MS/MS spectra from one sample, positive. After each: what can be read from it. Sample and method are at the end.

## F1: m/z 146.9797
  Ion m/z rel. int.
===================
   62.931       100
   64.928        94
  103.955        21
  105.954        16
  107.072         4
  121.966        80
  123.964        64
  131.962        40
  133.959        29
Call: Likely inorganic or metal-containing ion. Elutes at 12.2 min.

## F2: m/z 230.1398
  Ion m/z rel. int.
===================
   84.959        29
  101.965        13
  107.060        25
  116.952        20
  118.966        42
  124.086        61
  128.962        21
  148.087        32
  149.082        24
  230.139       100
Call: Best ion formula, uncertain: C12H16N5+. This scan alone may not settle the call. Elutes at 12.3 min.

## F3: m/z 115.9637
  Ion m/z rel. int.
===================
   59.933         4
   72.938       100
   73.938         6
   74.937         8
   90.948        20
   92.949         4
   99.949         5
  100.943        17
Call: Likely inorganic or metal-containing ion. Elutes at 12.3 min.

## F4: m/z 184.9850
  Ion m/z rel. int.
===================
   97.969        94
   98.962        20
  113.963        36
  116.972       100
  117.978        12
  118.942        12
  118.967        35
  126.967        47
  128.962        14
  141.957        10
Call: Likely inorganic or metal-containing ion. Elutes at 12.3 min.

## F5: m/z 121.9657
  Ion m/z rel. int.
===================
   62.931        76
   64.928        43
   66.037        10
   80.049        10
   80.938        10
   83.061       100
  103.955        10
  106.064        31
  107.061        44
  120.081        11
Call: Likely inorganic or metal-containing ion. Elutes at 12.2 min.

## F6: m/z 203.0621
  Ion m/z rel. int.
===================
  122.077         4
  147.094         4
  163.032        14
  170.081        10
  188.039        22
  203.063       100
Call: Composition C11H11N2S+; not identified further. This scan alone may not settle the call. Elutes at 12.1 min.
Structure candidates, most likely first: 1,6-dimethyl-[1,3]thiazolo[3,2-a]benzimidazole, Cc1ccc2c(c1)nc1scc(C)n12 as [M+H]+: 4% | 1,4-dimethyl-[1,3]thiazolo[3,2-a]benzimidazol-4-ium, Cc1csc2n1c1ccccc1[n+]2C as [M]+: 3% | 3-methyl-4H-[1,3]thiazino[3,2-a]benzimidazole, CC1=CSc2nc3ccccc3n2C1 as [M+H]+: 3% | none of these: 90%

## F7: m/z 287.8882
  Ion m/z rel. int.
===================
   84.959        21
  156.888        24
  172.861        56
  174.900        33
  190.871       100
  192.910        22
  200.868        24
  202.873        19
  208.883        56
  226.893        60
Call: Likely inorganic or metal-containing ion. Elutes at 12.3 min.

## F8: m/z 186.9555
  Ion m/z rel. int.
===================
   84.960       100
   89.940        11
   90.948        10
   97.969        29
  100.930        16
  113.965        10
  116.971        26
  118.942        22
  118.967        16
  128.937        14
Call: Likely inorganic or metal-containing ion. Elutes at 12.4 min.

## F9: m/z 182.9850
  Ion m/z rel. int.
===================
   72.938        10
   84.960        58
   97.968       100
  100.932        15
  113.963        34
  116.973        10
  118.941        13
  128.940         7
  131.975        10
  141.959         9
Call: Likely inorganic or metal-containing ion. Elutes at 12.5 min.

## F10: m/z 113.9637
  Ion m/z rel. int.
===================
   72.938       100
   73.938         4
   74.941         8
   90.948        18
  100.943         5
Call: Likely inorganic or metal-containing ion. Elutes at 12.3 min.

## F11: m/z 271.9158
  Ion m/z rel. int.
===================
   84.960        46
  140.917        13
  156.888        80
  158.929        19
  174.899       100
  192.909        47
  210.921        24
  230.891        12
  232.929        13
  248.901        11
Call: Likely inorganic or metal-containing ion. Elutes at 12.4 min.

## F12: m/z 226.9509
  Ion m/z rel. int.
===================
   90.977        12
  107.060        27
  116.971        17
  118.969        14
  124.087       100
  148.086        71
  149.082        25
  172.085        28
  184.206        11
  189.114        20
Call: Likely inorganic or metal-containing ion. This scan alone may not settle the call. Elutes at 12.2 min.

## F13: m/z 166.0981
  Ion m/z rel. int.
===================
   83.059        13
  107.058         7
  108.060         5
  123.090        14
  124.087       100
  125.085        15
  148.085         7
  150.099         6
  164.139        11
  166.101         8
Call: Neutral losses: C2H2O to 124.087. Ion C8H12N3O+, likely [M+H]+ of C8H11N3O; structure open. This scan alone may not settle the call. Elutes at 12.1 min.
Structure candidates for C8H11N3O [M+H]+, most likely first: N-(2,5-dimethylpyrimidin-4-yl)acetamide, CC(=O)Nc1nc(C)ncc1C (in silico): 8% | CC(=O)Nc1cnc(C)nc1C (in silico): 4% | CC(=O)Nc1nc(C)cnc1C (in silico): 3% | none of these: 85%

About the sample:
Source: Acinonyx jubatus
MS platform: maXis
Project: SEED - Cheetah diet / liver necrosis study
Tags: cheetah, liver, diet, food, fecal
MassIVE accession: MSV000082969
